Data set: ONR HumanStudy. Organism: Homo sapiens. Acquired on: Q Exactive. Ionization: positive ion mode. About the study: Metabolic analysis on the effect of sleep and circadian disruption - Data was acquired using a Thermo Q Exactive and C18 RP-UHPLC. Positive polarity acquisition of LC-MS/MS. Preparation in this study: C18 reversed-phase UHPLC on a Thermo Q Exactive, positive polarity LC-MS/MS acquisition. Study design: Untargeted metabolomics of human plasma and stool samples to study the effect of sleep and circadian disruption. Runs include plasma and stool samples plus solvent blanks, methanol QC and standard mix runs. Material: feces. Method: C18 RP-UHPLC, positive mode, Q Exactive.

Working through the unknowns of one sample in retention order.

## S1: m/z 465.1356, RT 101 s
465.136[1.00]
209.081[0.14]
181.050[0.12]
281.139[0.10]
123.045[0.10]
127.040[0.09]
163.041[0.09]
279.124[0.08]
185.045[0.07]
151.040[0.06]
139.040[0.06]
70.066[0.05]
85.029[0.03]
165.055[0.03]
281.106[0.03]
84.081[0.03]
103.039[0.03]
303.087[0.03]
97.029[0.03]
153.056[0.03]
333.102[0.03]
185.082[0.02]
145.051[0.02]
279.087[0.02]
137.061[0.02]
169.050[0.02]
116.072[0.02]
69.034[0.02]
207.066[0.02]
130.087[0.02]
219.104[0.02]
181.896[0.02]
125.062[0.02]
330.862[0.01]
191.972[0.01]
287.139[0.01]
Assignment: Low-mass fragments fit 130.087 C6H12NO2+, 123.045 C7H7O2+, 116.072 C5H10NO2+, 103.039 C4H7O3+, 85.029 C4H5O2+, 84.081 C5H10N+, 70.066 C4H8N+.

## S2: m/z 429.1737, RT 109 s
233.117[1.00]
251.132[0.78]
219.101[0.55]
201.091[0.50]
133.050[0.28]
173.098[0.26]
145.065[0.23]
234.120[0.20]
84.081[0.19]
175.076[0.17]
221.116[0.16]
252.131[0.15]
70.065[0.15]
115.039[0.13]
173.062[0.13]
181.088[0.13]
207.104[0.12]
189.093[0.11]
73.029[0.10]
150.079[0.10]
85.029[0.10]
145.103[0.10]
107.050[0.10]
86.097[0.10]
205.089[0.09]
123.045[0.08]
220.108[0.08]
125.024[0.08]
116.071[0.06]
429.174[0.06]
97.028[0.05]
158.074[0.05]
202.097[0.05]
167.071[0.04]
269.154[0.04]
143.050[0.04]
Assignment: Low-mass fragments fit 125.024 C6H5O3+, 123.045 C7H7O2+, 116.071 C5H10NO2+, 115.039 C5H7O3+, 107.050 C7H7O+, 86.097 C5H12N+, 85.029 C4H5O2+, 84.081 C5H10N+, 73.029 C3H5O2+, 70.065 C4H8N+.

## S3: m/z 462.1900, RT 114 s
359.112[1.00]
127.039[0.37] C6H7O3+
360.115[0.30]
315.085[0.29] C17H15O6+
145.049[0.24] C6H9O4+
103.039[0.23] C4H7O3+
85.028[0.20] C4H5O2+
123.044[0.20] C7H7O2+
211.096[0.18] C11H15O4+
341.102[0.18] C19H17O6+
163.060[0.17] C6H11O5+
157.049[0.16] C7H9O4+
151.039[0.14] C8H7O3+
193.086[0.13] C11H13O3+
161.060[0.12] C10H9O2+
196.073[0.12]
297.074[0.11] C17H13O5+
285.133[0.10] C14H21O6+
207.068[0.10]
97.028[0.08] C5H5O2+
173.060[0.07] C11H9O2+
165.055[0.06] C9H9O3+
184.170[0.06]
181.049[0.06] C9H9O4+
191.073[0.06]
219.068[0.06]
205.052[0.06]
342.112[0.05] C22H16NO3+
163.041[0.04]
70.066[0.04] C4H8N+
447.352[0.04]
109.029[0.04] C6H5O2+
359.071[0.04]
149.098[0.04]
99.045[0.04] C5H7O2+
107.050[0.04] C7H7O+
Assignment: Best ion formula, uncertain: C27H28NO6+.

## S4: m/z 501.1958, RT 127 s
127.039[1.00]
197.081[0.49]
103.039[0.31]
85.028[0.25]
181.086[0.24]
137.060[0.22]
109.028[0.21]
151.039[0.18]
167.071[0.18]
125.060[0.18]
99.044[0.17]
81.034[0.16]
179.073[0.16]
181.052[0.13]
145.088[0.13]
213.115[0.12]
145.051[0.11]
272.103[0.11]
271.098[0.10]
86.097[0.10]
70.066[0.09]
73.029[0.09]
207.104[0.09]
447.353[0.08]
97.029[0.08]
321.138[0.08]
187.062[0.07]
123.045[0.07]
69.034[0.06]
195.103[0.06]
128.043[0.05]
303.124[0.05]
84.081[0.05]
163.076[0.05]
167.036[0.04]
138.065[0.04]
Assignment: Low-mass fragments fit 123.045 C7H7O2+, 103.039 C4H7O3+, 86.097 C5H12N+, 85.028 C4H5O2+, 73.029 C3H5O2+, 70.066 C4H8N+.

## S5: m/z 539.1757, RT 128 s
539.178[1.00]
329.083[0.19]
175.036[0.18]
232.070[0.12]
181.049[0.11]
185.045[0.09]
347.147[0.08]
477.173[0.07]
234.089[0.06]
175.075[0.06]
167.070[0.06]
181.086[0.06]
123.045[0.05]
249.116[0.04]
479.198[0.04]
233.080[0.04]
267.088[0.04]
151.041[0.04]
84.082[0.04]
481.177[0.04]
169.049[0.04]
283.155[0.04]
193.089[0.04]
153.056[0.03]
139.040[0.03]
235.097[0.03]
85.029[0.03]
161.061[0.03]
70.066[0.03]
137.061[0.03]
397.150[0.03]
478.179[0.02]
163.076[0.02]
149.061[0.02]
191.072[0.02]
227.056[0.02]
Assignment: Low-mass fragments fit 137.061 C8H9O2+, 85.029 C4H5O2+, 84.082 C5H10N+, 70.066 C4H8N+.

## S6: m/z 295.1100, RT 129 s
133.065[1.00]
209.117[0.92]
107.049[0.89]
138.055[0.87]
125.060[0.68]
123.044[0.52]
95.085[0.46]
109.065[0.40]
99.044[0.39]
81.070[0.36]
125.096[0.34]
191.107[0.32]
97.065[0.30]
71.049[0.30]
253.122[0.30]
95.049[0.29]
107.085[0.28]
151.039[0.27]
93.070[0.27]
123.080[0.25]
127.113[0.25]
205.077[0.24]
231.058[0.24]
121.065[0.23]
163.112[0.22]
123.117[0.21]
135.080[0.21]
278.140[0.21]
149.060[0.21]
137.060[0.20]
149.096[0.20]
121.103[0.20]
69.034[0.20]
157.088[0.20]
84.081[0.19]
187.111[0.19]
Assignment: Low-mass fragments fit 123.117 C9H15+, 107.085 C8H11+, 95.085 C7H11+, 93.070 C7H9+, 84.081 C5H10N+, 81.070 C6H9+. Formula candidates: C14H19N2O3S+ (96% of fragment height).

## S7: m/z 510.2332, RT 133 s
267.156[1.00]
277.121[0.45] C19H17O2+
313.142[0.27] C19H21O4+
181.049[0.25] C9H9O4+
295.131[0.24]
85.028[0.21] C4H5O2+
151.112[0.19] C10H15O+
137.060[0.15] C8H9O2+
317.138[0.15] C18H21O5+
167.070[0.14] C9H11O3+
237.091[0.14] C16H13O2+
253.085[0.12] C16H13O3+
107.049[0.12] C7H7O+
211.076[0.11] C14H11O2+
151.077[0.09]
71.049[0.09] C4H7O+
259.111[0.08] C19H15O+
278.125[0.08]
249.090[0.08] C17H13O2+
268.159[0.07]
163.077[0.07]
314.151[0.07]
175.076[0.07] C11H11O2+
127.039[0.07] C6H7O3+
133.066[0.06]
253.121[0.06] C17H17O2+
123.118[0.06]
145.051[0.06]
271.100[0.05] C9H19O9+
251.109[0.05]
149.061[0.05]
296.140[0.05]
151.041[0.05]
447.353[0.05]
299.131[0.05] C11H23O9+
169.124[0.04]
Assignment: C25H36NO10+; most likely C25H32O10 as [M+NH4]+. No structure assigned.

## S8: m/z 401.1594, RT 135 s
167.070[1.00] C9H11O3+
330.109[0.98]
383.148[0.52] C22H23O6+
217.086[0.51] C13H13O3+
315.085[0.49] C17H15O6+
219.068[0.31]
331.119[0.29] C18H19O6+
173.060[0.26] C11H9O2+
107.049[0.24] C7H7O+
351.122[0.23] C21H19O5+
247.100[0.20]
384.151[0.19]
99.045[0.17] C5H7O2+
205.086[0.17] C12H13O3+
291.101[0.17] C19H15O3+
323.127[0.16] C20H19O4+
343.118[0.16] C19H19O6+
316.091[0.16]
159.082[0.14]
191.073[0.14]
95.049[0.13] C6H7O+
123.044[0.13] C7H7O2+
181.086[0.12] C10H13O3+
137.060[0.12] C8H9O2+
187.078[0.12]
141.054[0.11] C7H9O3+
109.066[0.11]
181.052[0.11]
368.133[0.11]
339.128[0.10]
125.061[0.10]
168.076[0.09]
319.101[0.09]
279.105[0.09]
153.056[0.09]
161.062[0.09]
Assignment: Likely syringaresinol, COc1cc(C2OCC3C(c4cc(OC)c(O)c(OC)c4)OCC23)cc(OC)c1O (C22H26O8, [M+H-H2O]+).
Chance of each structure for C22H26O8 [M+H-H2O]+: syringaresinol, COc1cc(C2OCC3C(c4cc(OC)c(O)c(OC)c4)OCC23)cc(OC)c1O: 0.88; other: 0.12

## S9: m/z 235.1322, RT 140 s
173.117[1.00]
121.065[0.42] C8H9O+
217.122[0.35] C14H17O2+
155.106[0.34] C9H15O2+
109.101[0.24] C8H13+
175.112[0.22] C12H15O+
235.132[0.21] C14H19O3+ (precursor)
199.112[0.20] C14H15O+
109.065[0.19] C7H9O+
81.070[0.18] C6H9+
213.922[0.16]
175.076[0.14] C11H11O2+
99.044[0.13] C5H7O2+
171.117[0.12] C13H15+
93.070[0.12] C7H9+
189.127[0.12] C13H17O+
218.127[0.12]
223.091[0.12]
157.101[0.11] C12H13+
135.080[0.10] C9H11O+
201.115[0.10]
105.070[0.09] C8H9+
119.085[0.09] C9H11+
97.065[0.09] C6H9O+
127.075[0.09] C7H11O2+
67.054[0.08] C5H7+
95.049[0.08] C6H7O+
147.117[0.07] C11H15+
107.085[0.07] C8H11+
219.101[0.07] C13H15O3+
147.080[0.06] C10H11O+
95.085[0.06] C7H11+
79.054[0.06] C6H7+
131.085[0.06] C10H11+
177.091[0.05] C11H13O2+
143.085[0.05] C11H11+
Assignment: Ion formula C14H19O3+; adduct and structure open.

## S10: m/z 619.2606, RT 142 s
211.096[1.00] C11H15O4+
311.145[0.72] C14H24NaO6+
209.081[0.58] C11H13O4+
457.147[0.55]
193.086[0.50] C11H13O3+
349.110[0.47]
473.199[0.36] C20H34NaO11+
212.100[0.19]
177.054[0.17] C10H9O3+
137.060[0.15] C8H9O2+
121.028[0.14] C7H5O2+
458.151[0.14]
181.049[0.14] C9H9O4+
249.146[0.13] C13H22NaO3+
312.149[0.13]
194.089[0.12]
167.070[0.11] C9H11O3+
210.087[0.11]
181.088[0.11]
289.093[0.10] C12H17O8+
203.055[0.10] C8H11O6+
474.212[0.10]
307.156[0.09] C17H23O5+
149.061[0.09]
293.139[0.08] C16H21O5+
195.068[0.08]
151.077[0.08]
331.103[0.05] C14H19O9+
163.040[0.05] C9H7O3+
265.072[0.05] C13H13O6+
85.029[0.05] C4H5O2+
230.057[0.05]
291.123[0.04] C16H19O5+
123.045[0.04]
139.040[0.04]
331.158[0.04]
Assignment: C26H44NaO15+; most likely C26H44O15 as [M+Na]+. No structure assigned. Another ion of the same compound would help confirm this.

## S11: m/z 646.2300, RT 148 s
151.039[1.00] C8H7O3+
181.049[0.91] C9H9O4+
185.081[0.20] C9H13O4+
169.049[0.13] C8H9O4+
182.053[0.12]
313.090[0.10] C14H17O8+
295.080[0.09] C14H15O7+
152.042[0.09]
89.060[0.07] C4H9O2+
199.061[0.07] C9H11O5+
153.055[0.07] C8H9O3+
265.074[0.06]
155.072[0.05]
167.072[0.05]
325.096[0.05]
81.034[0.05] C5H5O+
97.029[0.05] C5H5O2+
133.087[0.04]
447.357[0.04]
191.036[0.04]
85.029[0.04]
99.045[0.04]
283.085[0.04]
109.030[0.04]
125.061[0.04]
259.121[0.03]
209.084[0.03]
137.061[0.03]
69.034[0.03]
Assignment: C28H40NO16+; most likely C28H36O16 as [M+NH4]+. No structure assigned. Likely class: Tannins.
Chance of each structure for C28H36O16 [M+NH4]+: COc1cc(C(=O)OCC2(O)COC(OCC3OC(Oc4cc(OC)c(OC)c(OC)c4)C(O)C(O)C3O)C2O)ccc1O: 0.38; COc1cc(C(=O)OCC2(O)COC(OC3C(Oc4cc(OC)c(OC)c(OC)c4)OC(CO)C(O)C3O)C2O)ccc1O: 0.14; other: 0.48

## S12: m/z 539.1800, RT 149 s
219.101[1.00] C13H15O3+
181.049[0.61] C9H9O4+
189.091[0.13] C12H13O2+
163.075[0.10] C10H11O2+
193.086[0.08] C11H13O3+
182.053[0.07]
197.081[0.07] C10H13O4+
167.070[0.07] C9H11O3+
220.105[0.07]
267.156[0.06]
85.028[0.06] C4H5O2+
137.060[0.04] C8H9O2+
71.049[0.04] C4H7O+
151.039[0.04]
199.060[0.04]
347.149[0.04]
201.091[0.03]
Assignment: C25H31O13+; most likely C25H30O13 as [M+H]+. No structure assigned. This scan alone may not settle the call.

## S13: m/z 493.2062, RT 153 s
121.028[1.00] C7H5O2+
133.065[0.45] C9H9O+
107.049[0.45] C7H7O+
167.070[0.38] C9H11O3+
181.049[0.35] C9H9O4+
159.080[0.31] C11H11O+
313.142[0.21] C19H21O4+
205.086[0.20] C12H13O3+
177.093[0.15]
297.147[0.13] C19H21O3+
173.060[0.13] C11H9O2+
149.062[0.12]
295.133[0.12] C19H19O3+
137.060[0.11] C8H9O2+
151.039[0.11] C8H7O3+
123.044[0.10] C7H7O2+
85.028[0.10] C4H5O2+
122.032[0.09]
279.139[0.09] C19H19O2+
247.096[0.09] C14H15O4+
81.034[0.08] C5H5O+
167.036[0.07]
207.105[0.07]
217.089[0.07]
161.062[0.07]
189.094[0.07]
151.077[0.07]
314.151[0.06]
93.070[0.06] C7H9+
330.114[0.06]
121.066[0.05]
447.355[0.05]
191.109[0.05]
219.105[0.05]
291.128[0.05]
187.078[0.05]
Assignment: C25H33O10+; most likely C25H32O10 as [M+H]+. No structure assigned.

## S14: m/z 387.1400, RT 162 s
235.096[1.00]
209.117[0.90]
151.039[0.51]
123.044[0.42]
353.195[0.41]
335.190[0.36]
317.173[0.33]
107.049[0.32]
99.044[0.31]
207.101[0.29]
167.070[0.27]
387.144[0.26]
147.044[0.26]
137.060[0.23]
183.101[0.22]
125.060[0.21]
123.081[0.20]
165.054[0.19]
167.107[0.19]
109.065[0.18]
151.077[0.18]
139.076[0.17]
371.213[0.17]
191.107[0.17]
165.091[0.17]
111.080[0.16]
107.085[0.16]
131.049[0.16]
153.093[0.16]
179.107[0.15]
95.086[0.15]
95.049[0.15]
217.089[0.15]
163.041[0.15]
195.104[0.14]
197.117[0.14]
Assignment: Low-mass fragments fit 107.085 C8H11+, 95.086 C7H11+. Formula candidates: C16H23N2O9+ (80% of fragment height); C19H24NaO7+ (80% of fragment height); C21H23O7+ (80% of fragment height).

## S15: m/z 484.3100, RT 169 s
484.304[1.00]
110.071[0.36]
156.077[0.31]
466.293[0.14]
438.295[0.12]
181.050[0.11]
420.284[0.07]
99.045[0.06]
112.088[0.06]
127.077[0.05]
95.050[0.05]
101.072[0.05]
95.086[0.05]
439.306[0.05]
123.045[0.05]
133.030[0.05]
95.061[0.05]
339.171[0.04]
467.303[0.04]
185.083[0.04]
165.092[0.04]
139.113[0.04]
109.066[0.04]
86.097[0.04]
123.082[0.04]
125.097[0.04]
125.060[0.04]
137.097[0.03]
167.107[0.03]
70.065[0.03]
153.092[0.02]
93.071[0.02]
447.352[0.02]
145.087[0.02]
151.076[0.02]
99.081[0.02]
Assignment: Low-mass fragments fit 151.076 C9H11O2+, 137.097 C9H13O+, 123.045 C7H7O2+, 109.066 C7H9O+, 101.072 C4H9N2O+, 99.081 C6H11O+, 99.045 C5H7O2+, 95.086 C7H11+, 95.061 C5H7N2+, 95.050 C6H7O+, 93.071 C7H9+, 86.097 C5H12N+, 70.065 C4H8N+.

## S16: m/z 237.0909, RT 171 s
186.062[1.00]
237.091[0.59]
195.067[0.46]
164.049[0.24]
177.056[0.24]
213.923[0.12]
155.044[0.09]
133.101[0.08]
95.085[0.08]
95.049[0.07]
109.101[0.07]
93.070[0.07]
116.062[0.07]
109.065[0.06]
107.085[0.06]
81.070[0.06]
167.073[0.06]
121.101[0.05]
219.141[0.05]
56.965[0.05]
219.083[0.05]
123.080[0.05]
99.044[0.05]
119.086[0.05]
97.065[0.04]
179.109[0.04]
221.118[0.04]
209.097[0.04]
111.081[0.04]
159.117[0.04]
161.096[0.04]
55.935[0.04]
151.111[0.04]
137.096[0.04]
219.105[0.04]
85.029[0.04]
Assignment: Low-mass fragments fit 95.085 C7H11+, 81.070 C6H9+.
